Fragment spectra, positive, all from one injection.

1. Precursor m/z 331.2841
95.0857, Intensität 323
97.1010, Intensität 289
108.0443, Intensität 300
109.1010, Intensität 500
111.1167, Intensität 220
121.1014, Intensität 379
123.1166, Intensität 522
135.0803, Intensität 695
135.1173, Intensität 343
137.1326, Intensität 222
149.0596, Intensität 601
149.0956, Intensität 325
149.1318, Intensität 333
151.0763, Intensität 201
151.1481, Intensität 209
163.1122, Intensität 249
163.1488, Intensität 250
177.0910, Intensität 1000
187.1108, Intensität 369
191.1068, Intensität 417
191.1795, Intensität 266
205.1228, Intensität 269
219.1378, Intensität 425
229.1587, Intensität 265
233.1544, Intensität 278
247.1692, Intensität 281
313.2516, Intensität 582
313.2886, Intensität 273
Ion C19H39O4+, likely [M+H]+ of C19H38O4; structure open. RT 26.1 min.

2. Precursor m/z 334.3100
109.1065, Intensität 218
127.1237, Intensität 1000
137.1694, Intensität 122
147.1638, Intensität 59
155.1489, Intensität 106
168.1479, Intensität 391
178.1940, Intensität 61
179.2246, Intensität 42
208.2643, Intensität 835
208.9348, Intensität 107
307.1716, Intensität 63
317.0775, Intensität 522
Ion formula C22H40NO+; adduct and structure open. This scan alone may not settle the call. Much of the strong signal is not assigned to this ion. RT 26.2 min.

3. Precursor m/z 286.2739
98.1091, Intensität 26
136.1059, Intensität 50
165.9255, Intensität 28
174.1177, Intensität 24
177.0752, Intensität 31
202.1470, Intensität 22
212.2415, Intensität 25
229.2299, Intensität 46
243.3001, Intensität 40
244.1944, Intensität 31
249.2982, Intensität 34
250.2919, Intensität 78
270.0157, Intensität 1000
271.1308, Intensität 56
Tentative composition C17H36NO2+. Much of the strong signal is not assigned to this ion. RT 26.4 min.

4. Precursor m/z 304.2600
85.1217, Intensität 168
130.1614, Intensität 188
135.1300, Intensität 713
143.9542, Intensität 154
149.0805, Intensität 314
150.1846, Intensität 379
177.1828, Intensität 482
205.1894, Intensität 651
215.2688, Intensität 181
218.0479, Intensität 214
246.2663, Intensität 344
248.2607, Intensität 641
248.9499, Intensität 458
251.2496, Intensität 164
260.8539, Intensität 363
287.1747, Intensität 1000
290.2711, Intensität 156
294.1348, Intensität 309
Ion formula C18H35NNaO+; adduct and structure open. Another ion of the same compound would help confirm this. Much of the strong signal is not assigned to this ion. RT 26.4 min.

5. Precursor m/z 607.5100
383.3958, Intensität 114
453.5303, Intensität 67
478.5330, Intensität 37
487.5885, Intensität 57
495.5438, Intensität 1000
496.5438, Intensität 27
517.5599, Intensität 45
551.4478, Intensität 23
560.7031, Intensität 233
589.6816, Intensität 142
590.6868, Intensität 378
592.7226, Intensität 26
Reads as inorganic or metal-containing ion. This scan alone may not settle the call. Estimated probability 0.53. RT 26.4 min.

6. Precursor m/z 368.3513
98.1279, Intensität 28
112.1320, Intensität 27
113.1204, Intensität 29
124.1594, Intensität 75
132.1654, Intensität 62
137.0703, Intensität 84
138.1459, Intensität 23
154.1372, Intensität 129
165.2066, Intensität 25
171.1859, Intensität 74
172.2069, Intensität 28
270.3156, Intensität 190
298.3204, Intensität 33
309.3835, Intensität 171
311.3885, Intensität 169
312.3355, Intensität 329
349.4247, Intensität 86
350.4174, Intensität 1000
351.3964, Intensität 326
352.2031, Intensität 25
Tentative composition C23H46NO2+. Much of the strong signal is not assigned to this ion. RT 26.4 min.

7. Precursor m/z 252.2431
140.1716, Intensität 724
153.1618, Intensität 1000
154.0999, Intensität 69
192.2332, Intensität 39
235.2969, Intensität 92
Ion formula C15H30N3+; adduct and structure open. This scan alone may not settle the call. Much of the strong signal is not assigned to this ion. RT 26.5 min.

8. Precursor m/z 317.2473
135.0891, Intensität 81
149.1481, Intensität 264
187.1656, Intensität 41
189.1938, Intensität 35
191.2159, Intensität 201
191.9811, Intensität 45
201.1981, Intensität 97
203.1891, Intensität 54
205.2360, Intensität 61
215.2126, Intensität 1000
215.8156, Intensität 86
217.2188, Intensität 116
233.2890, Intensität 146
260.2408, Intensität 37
Ion formula C21H33O2+; adduct and structure open. This scan alone may not settle the call. Much of the strong signal is not assigned to this ion. RT 26.5 min.

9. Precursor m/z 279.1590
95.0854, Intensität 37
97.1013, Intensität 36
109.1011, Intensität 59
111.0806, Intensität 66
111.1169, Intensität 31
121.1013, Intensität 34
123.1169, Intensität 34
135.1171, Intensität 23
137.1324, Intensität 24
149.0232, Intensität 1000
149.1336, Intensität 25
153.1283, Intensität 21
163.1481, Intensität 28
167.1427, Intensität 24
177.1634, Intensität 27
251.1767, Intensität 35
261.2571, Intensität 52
Ion C16H23O4+, likely [M+H]+ of C16H22O4; structure open. Class: Benzene and substituted derivatives. Estimated probability 1.00. RT 26.7 min.
Candidates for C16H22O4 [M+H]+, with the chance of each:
- Dibutyl phthalate, CCCCOC(=O)c1ccccc1C(=O)OCCCC: 17%
- Diisobutyl phthalate, CC(C)COC(=O)c1ccccc1C(=O)OCC(C)C: 10%
- Octyl hydrogen phthalate, CCCCCCCCOC(=O)c1ccccc1C(=O)O: 5%
- MEHP, CCCCC(CC)COC(=O)c1ccccc1C(=O)O: 5%
- other: 63%
Peak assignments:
- m/z 109.1011 C8H13+
- m/z 111.0806 C7H11O+
- m/z 149.0232 C8H5O3+

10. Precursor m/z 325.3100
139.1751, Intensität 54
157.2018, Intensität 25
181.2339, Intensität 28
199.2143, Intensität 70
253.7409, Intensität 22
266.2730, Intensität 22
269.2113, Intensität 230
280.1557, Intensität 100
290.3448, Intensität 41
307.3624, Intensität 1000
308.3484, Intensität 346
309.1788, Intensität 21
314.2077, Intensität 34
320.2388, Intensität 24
Ion formula C21H41O2+; adduct and structure open. This scan alone may not settle the call. Much of the strong signal is not assigned to this ion. RT 26.8 min.

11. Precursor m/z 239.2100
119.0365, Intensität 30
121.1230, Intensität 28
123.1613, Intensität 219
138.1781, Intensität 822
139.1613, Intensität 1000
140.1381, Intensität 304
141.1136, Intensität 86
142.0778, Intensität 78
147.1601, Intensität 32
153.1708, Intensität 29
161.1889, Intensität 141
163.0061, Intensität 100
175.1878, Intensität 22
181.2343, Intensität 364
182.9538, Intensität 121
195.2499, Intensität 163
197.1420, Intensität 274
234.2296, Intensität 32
Ion formula C14H27N2O+; adduct and structure open. This scan alone may not settle the call. Much of the strong signal is not assigned to this ion. RT 26.8 min.

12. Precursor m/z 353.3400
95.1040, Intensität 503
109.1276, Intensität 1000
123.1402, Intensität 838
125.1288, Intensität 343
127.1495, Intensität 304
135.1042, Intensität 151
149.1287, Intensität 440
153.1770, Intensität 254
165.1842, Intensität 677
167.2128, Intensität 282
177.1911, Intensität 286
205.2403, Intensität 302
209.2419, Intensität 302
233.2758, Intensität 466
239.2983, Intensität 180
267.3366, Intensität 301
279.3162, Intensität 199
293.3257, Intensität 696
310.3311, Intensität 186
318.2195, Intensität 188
Ion formula C23H45O2+; adduct and structure open. This scan alone may not settle the call. Much of the strong signal is not assigned to this ion. RT 26.8 min.

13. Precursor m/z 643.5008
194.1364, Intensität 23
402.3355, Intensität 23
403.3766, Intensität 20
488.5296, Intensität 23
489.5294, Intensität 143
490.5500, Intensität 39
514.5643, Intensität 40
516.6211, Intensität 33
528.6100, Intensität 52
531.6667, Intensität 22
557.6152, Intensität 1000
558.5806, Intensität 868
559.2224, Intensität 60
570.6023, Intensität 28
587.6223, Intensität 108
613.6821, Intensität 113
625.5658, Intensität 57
Reads as inorganic or metal-containing ion. This scan alone may not settle the call. Estimated probability 0.68. RT 27.1 min.

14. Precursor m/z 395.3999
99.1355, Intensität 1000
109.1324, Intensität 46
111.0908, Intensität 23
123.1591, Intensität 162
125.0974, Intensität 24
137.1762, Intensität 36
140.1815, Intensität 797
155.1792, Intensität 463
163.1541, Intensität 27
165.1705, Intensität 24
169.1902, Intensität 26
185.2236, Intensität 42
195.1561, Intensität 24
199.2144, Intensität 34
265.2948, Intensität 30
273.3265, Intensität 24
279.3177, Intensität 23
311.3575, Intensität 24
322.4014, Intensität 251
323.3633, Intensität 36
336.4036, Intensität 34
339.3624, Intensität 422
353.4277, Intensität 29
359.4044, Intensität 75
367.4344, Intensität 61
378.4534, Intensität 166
Tentative composition C25H51N2O+. This scan alone may not settle the call. Much of the strong signal is not assigned to this ion. RT 27.2 min.

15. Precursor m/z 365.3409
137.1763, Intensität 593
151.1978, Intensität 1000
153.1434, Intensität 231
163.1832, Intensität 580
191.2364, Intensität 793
Ion formula C24H45O2+; adduct and structure open. This scan alone may not settle the call. Much of the strong signal is not assigned to this ion. RT 27.2 min.

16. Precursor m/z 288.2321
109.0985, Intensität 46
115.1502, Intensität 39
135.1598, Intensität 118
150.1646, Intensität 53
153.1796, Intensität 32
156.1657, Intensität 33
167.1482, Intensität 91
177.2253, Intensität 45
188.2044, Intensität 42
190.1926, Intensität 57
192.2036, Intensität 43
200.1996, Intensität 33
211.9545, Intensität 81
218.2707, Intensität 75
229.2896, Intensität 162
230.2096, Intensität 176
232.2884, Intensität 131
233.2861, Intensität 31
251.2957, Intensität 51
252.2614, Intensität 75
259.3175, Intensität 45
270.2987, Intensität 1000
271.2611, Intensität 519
Tentative composition C19H30NO+. This scan alone may not settle the call. Much of the strong signal is not assigned to this ion. RT 27.2 min.

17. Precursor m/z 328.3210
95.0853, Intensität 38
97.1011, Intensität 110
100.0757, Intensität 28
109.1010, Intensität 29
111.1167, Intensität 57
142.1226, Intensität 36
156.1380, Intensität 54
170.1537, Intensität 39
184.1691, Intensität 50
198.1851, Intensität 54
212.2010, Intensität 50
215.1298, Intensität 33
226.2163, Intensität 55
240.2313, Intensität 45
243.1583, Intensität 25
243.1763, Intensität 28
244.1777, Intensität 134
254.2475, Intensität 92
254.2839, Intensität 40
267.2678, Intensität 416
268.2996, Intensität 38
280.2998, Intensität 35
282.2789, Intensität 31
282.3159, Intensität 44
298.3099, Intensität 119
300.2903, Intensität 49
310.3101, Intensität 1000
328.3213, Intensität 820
[M+H]+ of C20H41NO2; a weak lead is NAE 18:0, CCCCCCCCCCCCCCCCCC(=O)NCCO or something close to it. Estimated probability 0.57. RT 27.2 min.
Candidates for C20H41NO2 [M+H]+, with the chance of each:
- NAE 18:0, CCCCCCCCCCCCCCCCCC(=O)NCCO: 35%
- N-(hydroxymethyl)-N-methyloctadecanamide, CCCCCCCCCCCCCCCCCC(=O)N(C)CO: 7%
- other: 58%
Peak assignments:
- m/z 97.1011 C7H13+
- m/z 111.1167 C8H15+
- m/z 156.1380 C9H18NO+
- m/z 184.1691 C11H22NO+
- m/z 198.1851 C12H24NO+
- m/z 212.2010 C13H26NO+
- m/z 226.2163 C14H28NO+
- m/z 240.2313 C15H30NO+
- m/z 254.2475 C16H32NO+
- m/z 254.2839 C17H36N+
- m/z 267.2678 C18H35O+
- m/z 282.3159 C19H40N+
- m/z 298.3099 C19H40NO+
- m/z 300.2903 C18H38NO2+
- m/z 310.3101 C20H40NO+
- m/z 328.3213 C20H42NO2+ (precursor)

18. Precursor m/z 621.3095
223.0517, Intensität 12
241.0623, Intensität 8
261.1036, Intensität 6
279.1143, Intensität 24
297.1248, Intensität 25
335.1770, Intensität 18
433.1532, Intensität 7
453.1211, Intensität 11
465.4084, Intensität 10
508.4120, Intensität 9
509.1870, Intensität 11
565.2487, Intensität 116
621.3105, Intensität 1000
Tentative composition C33H51O7P2+. Estimated probability 0.72. RT 27.3 min.
Candidates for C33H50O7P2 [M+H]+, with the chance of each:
- CC(C)(C)c1ccc(OP2OCC3(CO2)COP(=O)(Oc2ccc(C(C)(C)C)cc2C(C)(C)C)OC3)c(C(C)(C)C)c1: 11%
- CC(C)(C)c1ccc(OP2(=O)OCC3(CO2)COP(=O)(c2ccc(C(C)(C)C)cc2C(C)(C)C)OC3)c(C(C)(C)C)c1 (in silico): 3%
- other: 86%
Peak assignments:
- m/z 223.0517 C11H12O3P+
- m/z 241.0623 C11H14O4P+
- m/z 279.1143 C15H20O3P+
- m/z 297.1248 C15H22O4P+
- m/z 335.1770 C19H28O3P+
- m/z 433.1532 C19H31O7P2+
- m/z 453.1211 C21H27O7P2+
- m/z 509.1870 C25H35O7P2+
- m/z 565.2487 C29H43O7P2+
- m/z 621.3105 C33H51O7P2+ (precursor)

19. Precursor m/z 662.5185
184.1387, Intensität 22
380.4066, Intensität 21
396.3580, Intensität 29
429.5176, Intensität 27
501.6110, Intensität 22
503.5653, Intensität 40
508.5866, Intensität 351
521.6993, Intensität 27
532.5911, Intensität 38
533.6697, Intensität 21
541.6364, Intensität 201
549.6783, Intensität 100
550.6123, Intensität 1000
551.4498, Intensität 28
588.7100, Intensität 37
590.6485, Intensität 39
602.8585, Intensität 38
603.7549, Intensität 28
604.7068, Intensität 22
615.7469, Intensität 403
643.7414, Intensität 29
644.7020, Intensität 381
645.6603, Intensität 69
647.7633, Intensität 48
Reads as inorganic or metal-containing ion. This scan alone may not settle the call. Estimated probability 0.61. RT 27.3 min.

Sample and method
Species: Homo sapiens
MS platform: LTQ Orbitrap Velos
Preparation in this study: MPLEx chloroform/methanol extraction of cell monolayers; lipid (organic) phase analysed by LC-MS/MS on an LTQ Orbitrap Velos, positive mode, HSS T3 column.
Sample: method: lipidomics LC-MS/MS positive mode, HSS T3 column, LTQ Orbitrap Velos; treatment: mock infection; material: primary human airway epithelial cells; time: 48 h
Study: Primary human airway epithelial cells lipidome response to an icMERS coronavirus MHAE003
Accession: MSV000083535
